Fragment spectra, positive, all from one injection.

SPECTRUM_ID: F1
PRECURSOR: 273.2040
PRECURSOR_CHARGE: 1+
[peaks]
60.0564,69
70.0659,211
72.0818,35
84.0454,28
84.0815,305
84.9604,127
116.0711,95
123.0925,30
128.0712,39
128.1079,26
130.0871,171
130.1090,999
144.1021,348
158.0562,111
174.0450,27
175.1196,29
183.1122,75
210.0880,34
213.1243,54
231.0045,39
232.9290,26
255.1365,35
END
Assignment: Low-mass fragments fit 84.0815 C5H10N+, 70.0659 C4H8N+. Possible markers: 84.0815 (lysine or pipecolate immonium), 70.0659 (proline immonium). Elutes at 0.3 min.

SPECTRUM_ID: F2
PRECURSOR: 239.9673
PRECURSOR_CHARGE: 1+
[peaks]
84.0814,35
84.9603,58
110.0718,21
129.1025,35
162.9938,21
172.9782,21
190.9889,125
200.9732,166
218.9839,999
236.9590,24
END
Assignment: Likely inorganic or metal-containing ion. Elutes at 0.3 min.

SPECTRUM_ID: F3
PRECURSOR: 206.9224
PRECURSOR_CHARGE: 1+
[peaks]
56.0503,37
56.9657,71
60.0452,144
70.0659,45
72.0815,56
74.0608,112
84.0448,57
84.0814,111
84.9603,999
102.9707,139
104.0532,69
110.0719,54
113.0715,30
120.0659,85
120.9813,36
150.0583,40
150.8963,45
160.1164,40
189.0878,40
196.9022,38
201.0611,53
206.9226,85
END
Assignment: No annotation. Elutes at 0.3 min.

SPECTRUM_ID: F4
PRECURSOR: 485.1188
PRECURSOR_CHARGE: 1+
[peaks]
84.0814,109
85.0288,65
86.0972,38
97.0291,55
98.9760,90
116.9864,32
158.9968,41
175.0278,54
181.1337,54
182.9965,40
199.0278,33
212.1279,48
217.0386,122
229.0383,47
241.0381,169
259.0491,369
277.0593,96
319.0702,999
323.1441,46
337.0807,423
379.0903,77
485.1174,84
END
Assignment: Low-mass fragments fit 97.0291 C5H5O2+, 85.0288 C4H5O2+, 84.0814 C5H10N+. Elutes at 0.4 min.

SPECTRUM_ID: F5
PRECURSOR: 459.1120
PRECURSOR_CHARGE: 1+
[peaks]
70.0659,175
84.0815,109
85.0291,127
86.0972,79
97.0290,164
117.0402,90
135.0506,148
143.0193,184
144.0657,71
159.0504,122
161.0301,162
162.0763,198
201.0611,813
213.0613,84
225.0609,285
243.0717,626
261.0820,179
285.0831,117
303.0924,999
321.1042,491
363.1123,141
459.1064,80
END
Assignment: Low-mass fragments fit 144.0657 C6H10NO3+, 97.0290 C5H5O2+, 86.0972 C5H12N+, 85.0291 C4H5O2+, 84.0815 C5H10N+, 70.0659 C4H8N+. Possible markers: 70.0659 (proline immonium). Elutes at 0.4 min.

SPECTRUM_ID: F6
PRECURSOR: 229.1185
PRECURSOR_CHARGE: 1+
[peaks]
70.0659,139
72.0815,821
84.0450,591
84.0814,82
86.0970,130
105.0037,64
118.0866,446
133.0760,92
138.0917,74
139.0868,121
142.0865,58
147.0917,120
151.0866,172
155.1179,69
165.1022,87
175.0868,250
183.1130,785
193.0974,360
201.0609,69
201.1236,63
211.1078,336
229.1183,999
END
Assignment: Ion formula C10H17N2O4+; adduct and structure open. Class: Carboxylic acids and derivatives. This scan alone may not settle the call. Elutes at 0.4 min.
Peak assignments: m/z 229.1183 C10H17N2O4+ (precursor) | m/z 211.1078 C10H15N2O3+ | m/z 201.1236 C9H17N2O3+ | m/z 193.0974 C10H13N2O2+ | m/z 183.1130 C9H15N2O2+ | m/z 175.0868 C10H11N2O+ | m/z 165.1022 C9H13N2O+ | m/z 155.1179 C8H15N2O+ | m/z 151.0866 C8H11N2O+ | m/z 147.0917 C9H11N2+ | m/z 142.0865 C7H12NO2+ | m/z 139.0868 C7H11N2O+ | m/z 138.0917 C8H12NO+ | m/z 133.0760 C8H9N2+ | m/z 118.0866 C5H12NO2+ | m/z 86.0970 C5H12N+ | m/z 84.0814 C5H10N+ | m/z 84.0450 C4H6NO+ | m/z 72.0815 C4H10N+ | m/z 70.0659 C4H8N+

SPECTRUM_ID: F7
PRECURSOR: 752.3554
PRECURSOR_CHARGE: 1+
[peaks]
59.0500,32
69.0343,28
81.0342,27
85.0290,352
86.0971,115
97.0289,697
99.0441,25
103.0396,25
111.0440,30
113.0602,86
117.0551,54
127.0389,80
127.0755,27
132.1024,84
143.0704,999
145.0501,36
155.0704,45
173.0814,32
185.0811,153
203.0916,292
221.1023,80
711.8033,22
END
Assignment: Tentative formulas, best first: C30H58NO20+, score 0.58. If C30H58NO20+: assigned ions: 221.1023 C9H17O6+, 203.0916 C9H15O5+, 185.0811 C9H13O4+, 155.0704 C8H11O3+, 143.0704 C7H11O3+, 127.0389 C6H7O3+, 117.0551 C5H9O3+, 113.0602 C6H9O2+, 97.0289 C5H5O2+, 85.0290 C4H5O2+. Elutes at 0.4 min.

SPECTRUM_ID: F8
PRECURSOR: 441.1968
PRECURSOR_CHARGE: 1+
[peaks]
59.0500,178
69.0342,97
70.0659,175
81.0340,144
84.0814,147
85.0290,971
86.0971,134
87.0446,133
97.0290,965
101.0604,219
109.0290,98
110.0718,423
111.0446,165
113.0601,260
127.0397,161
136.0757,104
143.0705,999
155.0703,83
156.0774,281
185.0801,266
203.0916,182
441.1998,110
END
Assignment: Low-mass fragments fit 156.0774 C6H10N3O2+, 143.0705 C7H11O3+, 127.0397 C6H7O3+, 113.0601 C6H9O2+, 111.0446 C6H7O2+, 110.0718 C5H8N3+, 109.0290 C6H5O2+, 101.0604 C5H9O2+, 97.0290 C5H5O2+, 87.0446 C4H7O2+, 86.0971 C5H12N+, 85.0290 C4H5O2+, 84.0814 C5H10N+, 81.0340 C5H5O+, 70.0659 C4H8N+, 69.0342 C4H5O+, 59.0500 C3H7O+. Possible markers: 110.0718 (histidine immonium), 70.0659 (proline immonium). Elutes at 0.5 min.

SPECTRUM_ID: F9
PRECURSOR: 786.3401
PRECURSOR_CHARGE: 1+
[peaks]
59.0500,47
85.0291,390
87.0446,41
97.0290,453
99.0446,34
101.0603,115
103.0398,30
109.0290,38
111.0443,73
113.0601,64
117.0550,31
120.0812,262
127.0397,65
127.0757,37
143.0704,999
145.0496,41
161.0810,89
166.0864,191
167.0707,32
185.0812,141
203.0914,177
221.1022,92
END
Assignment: Low-mass fragments fit 143.0704 C7H11O3+, 127.0397 C6H7O3+, 120.0812 C8H10N+, 113.0601 C6H9O2+, 111.0443 C6H7O2+, 101.0603 C5H9O2+, 97.0290 C5H5O2+, 85.0291 C4H5O2+. Possible markers: 120.0812 (phenylalanine immonium). Elutes at 0.5 min.

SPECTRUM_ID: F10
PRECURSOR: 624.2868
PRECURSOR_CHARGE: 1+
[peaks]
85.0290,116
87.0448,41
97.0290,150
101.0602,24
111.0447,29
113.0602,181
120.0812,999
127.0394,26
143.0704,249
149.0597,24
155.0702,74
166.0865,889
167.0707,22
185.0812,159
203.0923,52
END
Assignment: Tentative formulas, best first: C27H46NO15+, score 0.89. If right, neutral C27H42O15, [M+NH4]+. If C27H46NO15+: main product ions: 203.0923 C9H15O5+, 185.0812 C9H13O4+, 166.0865 C9H12NO2+, 155.0702 C8H11O3+, 143.0704 C7H11O3+, 113.0602 C6H9O2+, 97.0290 C5H5O2+, 87.0448 C4H7O2+, 85.0290 C4H5O2+. Elutes at 0.5 min.

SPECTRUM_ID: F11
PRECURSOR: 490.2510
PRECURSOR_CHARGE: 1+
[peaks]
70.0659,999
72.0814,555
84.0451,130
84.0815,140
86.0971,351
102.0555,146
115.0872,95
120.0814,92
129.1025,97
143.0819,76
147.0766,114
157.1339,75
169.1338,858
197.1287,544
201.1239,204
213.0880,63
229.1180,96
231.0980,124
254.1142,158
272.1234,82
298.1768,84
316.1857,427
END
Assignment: Ion C20H36N5O9+, likely [M+H]+ of C20H35N5O9; structure open. Class: Polypeptides. Elutes at 0.5 min.
Peak assignments: m/z 298.1768 C14H24N3O4+ | m/z 254.1142 C11H16N3O4+ | m/z 231.0980 C9H15N2O5+ | m/z 229.1180 C10H17N2O4+ | m/z 213.0880 C9H13N2O4+ | m/z 201.1239 C9H17N2O3+ | m/z 197.1287 C10H17N2O2+ | m/z 169.1338 C9H17N2O+ | m/z 157.1339 C8H17N2O+ | m/z 147.0766 C5H11N2O3+ | m/z 143.0819 C6H11N2O2+ | m/z 129.1025 C6H13N2O+ | m/z 120.0814 C8H10N+ | m/z 115.0872 C5H11N2O+ | m/z 102.0555 C4H8NO2+ | m/z 86.0971 C5H12N+ | m/z 84.0815 C5H10N+ | m/z 84.0451 C4H6NO+ | m/z 72.0814 C4H10N+ | m/z 70.0659 C4H8N+

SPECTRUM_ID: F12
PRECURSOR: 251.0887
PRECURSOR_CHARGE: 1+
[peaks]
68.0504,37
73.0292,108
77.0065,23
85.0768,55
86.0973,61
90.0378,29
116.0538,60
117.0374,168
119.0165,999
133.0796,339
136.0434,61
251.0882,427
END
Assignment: Tentative formulas, best first: C9H19N2O2S2+, score 0.45. Low-mass fragments fit 85.0768 C4H9N2+, 73.0292 C3H5O2+. Elutes at 1.2 min.

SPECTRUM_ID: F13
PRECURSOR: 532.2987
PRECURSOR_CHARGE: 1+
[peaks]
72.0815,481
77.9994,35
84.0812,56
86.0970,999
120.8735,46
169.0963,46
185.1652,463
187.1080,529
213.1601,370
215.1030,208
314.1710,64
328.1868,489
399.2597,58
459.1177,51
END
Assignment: Low-mass fragments fit 86.0970 C5H12N+, 84.0812 C5H10N+, 72.0815 C4H10N+. Possible markers: 86.0970 (leucine or isoleucine immonium). Elutes at 2.1 min.

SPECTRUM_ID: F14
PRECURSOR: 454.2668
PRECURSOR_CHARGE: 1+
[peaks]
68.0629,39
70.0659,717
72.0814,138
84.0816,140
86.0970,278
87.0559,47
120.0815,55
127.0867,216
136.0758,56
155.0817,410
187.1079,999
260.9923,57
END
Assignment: Best ion formula, uncertain: C21H36N5O6+. Another ion of the same compound would help confirm this. Elutes at 2.2 min.
Peak assignments: m/z 187.1079 C8H15N2O3+ | m/z 155.0817 C7H11N2O2+ | m/z 136.0758 C8H10NO+ | m/z 127.0867 C6H11N2O+ | m/z 120.0815 C8H10N+ | m/z 87.0559 C3H7N2O+ | m/z 86.0970 C5H12N+ | m/z 84.0816 C5H10N+ | m/z 72.0814 C4H10N+ | m/z 70.0659 C4H8N+

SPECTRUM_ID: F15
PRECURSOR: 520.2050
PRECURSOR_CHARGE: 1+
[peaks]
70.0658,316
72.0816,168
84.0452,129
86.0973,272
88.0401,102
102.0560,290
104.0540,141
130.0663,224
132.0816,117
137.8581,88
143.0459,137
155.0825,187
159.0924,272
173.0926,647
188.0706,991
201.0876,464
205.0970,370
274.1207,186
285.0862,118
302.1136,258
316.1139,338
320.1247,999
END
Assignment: Best ion formula, uncertain: C23H30N5O9+. Elutes at 2.2 min.
Peak assignments: m/z 320.1247 C15H18N3O5+ | m/z 316.1139 C12H18N3O7+ | m/z 302.1136 C15H16N3O4+ | m/z 274.1207 C16H18O4+• | m/z 205.0970 C11H13N2O2+ | m/z 201.0876 C8H13N2O4+ | m/z 188.0706 C11H10NO2+ | m/z 173.0926 C7H13N2O3+ | m/z 159.0924 C10H11N2+ | m/z 155.0825 C7H11N2O2+ | m/z 143.0459 C5H7N2O3+ | m/z 132.0816 C9H10N+ | m/z 130.0663 C9H8N+ | m/z 102.0560 C4H8NO2+ | m/z 88.0401 C3H6NO2+ | m/z 86.0973 C5H12N+ | m/z 84.0452 C4H6NO+ | m/z 72.0816 C4H10N+ | m/z 70.0658 C4H8N+
Structure candidates for C23H29N5O9 [M+H]+, most likely first: CC(N)C(=O)NC(CCC(=O)O)C(=O)NC(CC(=O)O)C(=O)NC(Cc1c[nH]c2ccccc12)C(=O)O (in silico) 11% | none of these 89%

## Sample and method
Organism or sample type: Homo sapiens
MS platform: Q Exactive
This injection: clinical group: rheumatoid arthritis; treatment: anti-inflammatory diet; material: feces; extract: methanol-water (1:1); method: C18 reverse phase, ESI positive, Q Exactive; time: visit T2
Data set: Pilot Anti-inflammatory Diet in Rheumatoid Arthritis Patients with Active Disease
